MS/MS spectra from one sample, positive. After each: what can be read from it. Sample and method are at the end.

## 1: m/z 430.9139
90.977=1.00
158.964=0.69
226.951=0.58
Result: Likely salt cluster ion: C6H6O12Na7+. RT 0.4 min.

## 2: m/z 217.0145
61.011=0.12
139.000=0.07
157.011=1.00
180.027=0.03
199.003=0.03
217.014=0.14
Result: Ion formula probably C6H10NaO5S+. The call may need more than this one scan. RT 0.6 min.

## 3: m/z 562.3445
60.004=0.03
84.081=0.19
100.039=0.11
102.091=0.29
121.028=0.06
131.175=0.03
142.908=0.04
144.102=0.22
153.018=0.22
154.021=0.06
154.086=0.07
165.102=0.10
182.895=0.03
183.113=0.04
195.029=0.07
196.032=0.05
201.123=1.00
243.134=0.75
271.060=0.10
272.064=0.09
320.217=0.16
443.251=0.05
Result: Likely CC(=O)N(O)CCCCCNC(=O)CCC(=O)N(O)CCCCCNC(=O)CCC(=O)N(O)CCCCCO (C25H47N5O9, [M+H]+). RT 0.7 min.
Structure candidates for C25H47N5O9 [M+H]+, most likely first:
- CC(=O)N(O)CCCCCNC(=O)CCC(=O)N(O)CCCCCNC(=O)CCC(=O)N(O)CCCCCO 71%
- not listed 29%

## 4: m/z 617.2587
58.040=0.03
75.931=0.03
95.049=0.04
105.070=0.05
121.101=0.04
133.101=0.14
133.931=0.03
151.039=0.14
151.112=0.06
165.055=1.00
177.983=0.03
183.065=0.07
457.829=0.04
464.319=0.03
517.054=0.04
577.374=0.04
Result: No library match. Formula: undetermined. Small ions: 133.101 C10H13+, 105.070 C8H9+. RT 2.4 min.

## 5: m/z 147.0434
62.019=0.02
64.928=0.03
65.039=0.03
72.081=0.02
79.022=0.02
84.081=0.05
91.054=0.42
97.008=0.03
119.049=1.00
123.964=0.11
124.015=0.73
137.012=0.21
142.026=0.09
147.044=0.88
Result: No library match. Formula: undetermined. Losses from the precursor: CO to 119.049. Small ions: 91.054 C7H7+. Possible markers: 91.054 (benzyl or tropylium). RT 2.5 min.

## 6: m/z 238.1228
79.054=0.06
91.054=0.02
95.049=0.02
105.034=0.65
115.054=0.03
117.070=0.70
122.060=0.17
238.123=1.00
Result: [M+H]+ of C16H15NO; best candidate, uncertain: N-(2,3-dihydro-1H-inden-2-yl)benzamide, O=C(NC1Cc2ccccc2C1)c1ccccc1. RT 3.9 min.
Structure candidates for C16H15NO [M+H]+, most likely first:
- N-(2,3-dihydro-1H-inden-2-yl)benzamide, O=C(NC1Cc2ccccc2C1)c1ccccc1 68%
- not listed 32%

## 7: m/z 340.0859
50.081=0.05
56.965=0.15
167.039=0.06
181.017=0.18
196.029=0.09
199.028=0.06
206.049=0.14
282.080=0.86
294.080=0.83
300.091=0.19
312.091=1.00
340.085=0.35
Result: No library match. Formula: undetermined. Losses from the precursor: CO to 312.091, CH2O2 to 294.080. RT 3.9 min.

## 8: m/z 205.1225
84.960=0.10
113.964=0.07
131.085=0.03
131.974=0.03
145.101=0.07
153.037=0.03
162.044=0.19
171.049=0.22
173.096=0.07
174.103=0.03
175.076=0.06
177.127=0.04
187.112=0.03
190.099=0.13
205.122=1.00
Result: Ion formula probably C13H17O2+. RT 4.1 min.

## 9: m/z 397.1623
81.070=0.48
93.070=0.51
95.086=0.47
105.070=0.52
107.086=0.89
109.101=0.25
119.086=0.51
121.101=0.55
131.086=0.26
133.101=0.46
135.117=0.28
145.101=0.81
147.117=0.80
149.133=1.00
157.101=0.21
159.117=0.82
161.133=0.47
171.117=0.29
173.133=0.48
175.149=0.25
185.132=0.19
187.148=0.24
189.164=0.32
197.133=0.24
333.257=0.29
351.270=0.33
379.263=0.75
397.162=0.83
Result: Ion formula probably C21H26NaO6+. RT 4.2 min.

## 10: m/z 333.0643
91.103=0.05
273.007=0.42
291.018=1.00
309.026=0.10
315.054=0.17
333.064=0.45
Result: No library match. Ranked ion formulas (unconfirmed): C13H17O8S+ (80% of fragment height). The first would be C13H16O8S as [M+H]+. Losses from the precursor: H2O to 315.054, C3H6 to 291.018. RT 4.8 min.

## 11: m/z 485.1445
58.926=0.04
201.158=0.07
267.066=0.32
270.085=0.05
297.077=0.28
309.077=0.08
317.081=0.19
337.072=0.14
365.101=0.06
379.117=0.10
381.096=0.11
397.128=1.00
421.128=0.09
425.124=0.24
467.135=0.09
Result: Ion formula probably C25H25O10+. RT 5.0 min.

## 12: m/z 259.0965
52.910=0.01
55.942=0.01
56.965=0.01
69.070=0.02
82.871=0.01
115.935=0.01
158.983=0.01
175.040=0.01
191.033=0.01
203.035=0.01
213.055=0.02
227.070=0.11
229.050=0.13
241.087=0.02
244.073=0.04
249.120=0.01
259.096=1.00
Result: Tentatively Xanthoxyletin, COc1c2c(cc3oc(=O)ccc13)OC(C)(C)C=C2 or a related isomer (C15H14O4, [M+H]+). RT 6.0 min.
Structure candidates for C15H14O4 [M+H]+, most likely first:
- Xanthoxyletin, COc1c2c(cc3oc(=O)ccc13)OC(C)(C)C=C2 28%
- not listed 72%

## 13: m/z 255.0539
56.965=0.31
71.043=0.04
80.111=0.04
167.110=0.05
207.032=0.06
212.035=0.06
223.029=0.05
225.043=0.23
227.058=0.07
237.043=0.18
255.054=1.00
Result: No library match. Formula: undetermined. Losses from the precursor: H2O to 237.043, CO to 227.058, CH2O to 225.043, CH4O to 223.029. RT 6.3 min.

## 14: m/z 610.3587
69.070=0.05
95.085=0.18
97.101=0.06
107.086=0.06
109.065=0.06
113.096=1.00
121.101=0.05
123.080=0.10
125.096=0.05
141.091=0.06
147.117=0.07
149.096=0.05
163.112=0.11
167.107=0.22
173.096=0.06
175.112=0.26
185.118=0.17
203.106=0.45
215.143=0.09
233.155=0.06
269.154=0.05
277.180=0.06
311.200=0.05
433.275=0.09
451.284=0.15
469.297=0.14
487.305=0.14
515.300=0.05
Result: Likely CC(=O)OC(C)(C)CCC(=O)C(C)(O)C1C(O)CC2(C)C3CC=C(C(C)(C)C(=O)O)C(CC(=O)O)C3(C)C(=O)CC12C (C32H48O10, [M+NH4]+). RT 6.6 min.
Structure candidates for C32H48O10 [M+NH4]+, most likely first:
- CC(=O)OC(C)(C)CCC(=O)C(C)(O)C1C(O)CC2(C)C3CC=C(C(C)(C)C(=O)O)C(CC(=O)O)C3(C)C(=O)CC12C 78%
- not listed 22%

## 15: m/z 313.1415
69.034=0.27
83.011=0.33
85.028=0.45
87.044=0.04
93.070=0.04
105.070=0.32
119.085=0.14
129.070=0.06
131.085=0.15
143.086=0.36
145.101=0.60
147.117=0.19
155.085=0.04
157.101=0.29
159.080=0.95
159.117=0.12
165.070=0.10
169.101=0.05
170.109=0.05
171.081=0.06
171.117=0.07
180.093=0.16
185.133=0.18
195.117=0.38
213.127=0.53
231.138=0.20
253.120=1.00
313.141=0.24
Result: Ion formula probably C17H22NaO4+. RT 6.8 min.

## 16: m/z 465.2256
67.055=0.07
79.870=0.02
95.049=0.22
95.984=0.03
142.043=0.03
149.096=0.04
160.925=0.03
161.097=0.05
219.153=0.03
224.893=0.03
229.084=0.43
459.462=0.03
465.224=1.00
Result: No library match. Ranked ion formulas (unconfirmed): C21H38O9P+ (66% of fragment height). Small ions: 149.096 C10H13O+, 95.049 C6H7O+, 67.055 C5H7+. RT 7.1 min.

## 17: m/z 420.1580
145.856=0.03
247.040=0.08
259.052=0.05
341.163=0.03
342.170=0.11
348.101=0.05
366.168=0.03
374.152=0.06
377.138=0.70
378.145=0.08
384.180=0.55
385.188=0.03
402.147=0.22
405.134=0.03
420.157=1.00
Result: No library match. Ranked ion formulas (unconfirmed): C22H27ClNO5+ (77% of fragment height). Losses from the precursor: H2O to 402.147, HCl to 384.180. RT 7.6 min.

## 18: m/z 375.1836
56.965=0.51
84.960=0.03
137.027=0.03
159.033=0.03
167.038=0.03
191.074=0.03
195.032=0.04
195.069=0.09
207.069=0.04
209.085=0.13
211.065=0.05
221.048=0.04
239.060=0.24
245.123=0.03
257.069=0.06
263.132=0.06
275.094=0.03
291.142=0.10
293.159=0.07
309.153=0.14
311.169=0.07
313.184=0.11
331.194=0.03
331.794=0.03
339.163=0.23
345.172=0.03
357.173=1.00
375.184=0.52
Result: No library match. Formula: undetermined. Losses from the precursor: H2O to 357.173, 2 H2O to 339.163. RT 8.3 min.

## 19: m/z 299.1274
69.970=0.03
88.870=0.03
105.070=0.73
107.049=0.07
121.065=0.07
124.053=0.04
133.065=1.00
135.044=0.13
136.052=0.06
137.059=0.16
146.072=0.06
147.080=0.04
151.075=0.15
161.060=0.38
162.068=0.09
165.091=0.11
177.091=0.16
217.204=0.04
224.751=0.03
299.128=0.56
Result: Likely COc1ccc(C2Oc3ccc(C=O)cc3C2C)cc1OC (C18H18O4, [M+H]+). RT 8.6 min.
Structure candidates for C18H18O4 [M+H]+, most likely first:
- COc1ccc(C2Oc3ccc(C=O)cc3C2C)cc1OC 74%
- not listed 26%

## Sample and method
Acquired on: Q Exactive
Preparation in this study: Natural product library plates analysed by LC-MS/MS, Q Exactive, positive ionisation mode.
Material: natural product library plate
Method: Q Exactive, positive mode
Data set: NIH NPAC ACONN Natural Products - Q-Exactive - Positive
